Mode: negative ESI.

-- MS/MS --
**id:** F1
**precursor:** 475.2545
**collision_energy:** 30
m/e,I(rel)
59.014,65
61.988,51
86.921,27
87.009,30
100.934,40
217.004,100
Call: Ion formula probably C23H39O10-. Another ion of the same compound would help confirm this. Much of the strong signal is not assigned to this ion. The spectrum may be mixed. Retention 1649 s.

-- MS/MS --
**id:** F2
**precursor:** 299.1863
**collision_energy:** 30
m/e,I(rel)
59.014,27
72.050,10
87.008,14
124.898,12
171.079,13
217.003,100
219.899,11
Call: Ion formula probably C16H27O5-. Another ion of the same compound would help confirm this. Much of the strong signal is not assigned to this ion. The spectrum may be mixed. Retention 1649 s.

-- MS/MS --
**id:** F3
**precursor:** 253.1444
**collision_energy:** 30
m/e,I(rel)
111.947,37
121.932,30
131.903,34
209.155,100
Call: Ion formula probably C14H21O4-. The spectrum may be mixed. Retention 1650 s.

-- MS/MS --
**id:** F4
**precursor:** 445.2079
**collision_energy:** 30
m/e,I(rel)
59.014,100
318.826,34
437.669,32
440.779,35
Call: Ion formula probably C21H33O10-. A better scan would help confirm this. Much of the strong signal is not assigned to this ion. The spectrum may be mixed. Retention 1650 s.

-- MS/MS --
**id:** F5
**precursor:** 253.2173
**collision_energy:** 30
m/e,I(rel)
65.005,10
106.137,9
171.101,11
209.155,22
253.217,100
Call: Likely formula C16H30O2 ([M-H]-, ion C16H29O2-). Retention 1650 s.

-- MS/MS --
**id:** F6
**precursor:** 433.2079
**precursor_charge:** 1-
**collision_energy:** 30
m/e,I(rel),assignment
59.014,100,C2H3O2-
75.937,32,
77.111,35,
81.016,32,
Call: The ion is C20H33O10-. A better scan would help confirm this. Confidence 0.96. Retention 1650 s.

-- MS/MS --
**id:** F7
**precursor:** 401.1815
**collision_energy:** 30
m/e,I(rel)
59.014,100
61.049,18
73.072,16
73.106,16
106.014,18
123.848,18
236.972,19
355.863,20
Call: Ion formula probably C19H29O9-. A better scan would help confirm this. Much of the strong signal is not assigned to this ion. The spectrum may be mixed. Retention 1650 s.

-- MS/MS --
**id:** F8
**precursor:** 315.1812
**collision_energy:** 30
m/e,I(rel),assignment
59.014,100,C2H3O2-
87.009,19,C3H3O3-
126.839,18,
129.973,16,
143.136,14,
175.853,16,
Call: Ion formula probably C16H27O6-. Confidence 0.76. The spectrum may be mixed. Retention 1650 s.

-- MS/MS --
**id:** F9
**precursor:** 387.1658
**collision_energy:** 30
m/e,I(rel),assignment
57.035,22,C3H5O-
59.014,100,C2H3O2-
141.017,42,
310.321,22,
Call: Ion formula probably C18H27O9-. Confidence 0.85. The spectrum may be mixed. Retention 1650 s.

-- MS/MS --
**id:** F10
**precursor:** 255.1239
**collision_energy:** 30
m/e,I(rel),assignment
173.046,100,C7H9O5- (loss of C6H10)
181.993,71,
Call: The ion is C13H19O5-. A better scan would help confirm this. Confidence 0.91. The spectrum may be mixed. Retention 1650 s.

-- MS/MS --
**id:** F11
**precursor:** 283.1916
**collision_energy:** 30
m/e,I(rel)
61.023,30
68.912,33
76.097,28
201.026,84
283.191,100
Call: The ion is C16H27O4-. A better scan would help confirm this. The spectrum may be mixed. Retention 1650 s.

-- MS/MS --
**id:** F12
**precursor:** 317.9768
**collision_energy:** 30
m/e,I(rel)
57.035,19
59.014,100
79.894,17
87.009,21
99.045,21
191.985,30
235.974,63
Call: No formula scored well. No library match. The spectrum may be mixed. Retention 1651 s.

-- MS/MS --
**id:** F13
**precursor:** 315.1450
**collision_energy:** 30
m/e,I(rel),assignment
59.014,100,C2H3O2-
85.023,17,
87.009,18,C3H3O3-
118.122,15,
315.143,25,C15H23O7- (precursor)
Call: Ion formula probably C15H23O7-. A better scan would help confirm this. Confidence 0.88. Retention 1651 s.

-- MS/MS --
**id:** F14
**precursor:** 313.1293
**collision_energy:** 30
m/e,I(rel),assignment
59.014,100,C2H3O2-
143.072,36,C7H11O3- (loss of C8H10O4)
290.876,25,
Call: Ion formula probably C15H21O7-. A better scan would help confirm this. Confidence 0.84. The spectrum may be mixed. Retention 1651 s.

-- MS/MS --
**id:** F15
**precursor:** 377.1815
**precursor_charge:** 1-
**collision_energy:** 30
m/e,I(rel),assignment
59.014,100,C2H3O2-
225.026,69,C6H9O9- (loss of C11H20)
261.330,64,
277.093,54,C11H17O8- (loss of C6H12O)
Call: Ion formula probably C17H29O9-. Confidence 0.54. The spectrum may be mixed. Retention 1651 s.

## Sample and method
Organism: Caenorhabditis elegans
Instrument: Thermo Orbitrap ID-X Tribrid
Preparation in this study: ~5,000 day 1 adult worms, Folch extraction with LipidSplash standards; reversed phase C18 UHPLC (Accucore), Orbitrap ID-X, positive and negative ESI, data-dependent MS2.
Method: negative mode lipidomics, C18
Material: whole worms (day 1 adults)
Time: day 1 adult
Genotype: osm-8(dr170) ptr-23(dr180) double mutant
Medium: NGM plates with OP50, 51 mM NaCl
Study: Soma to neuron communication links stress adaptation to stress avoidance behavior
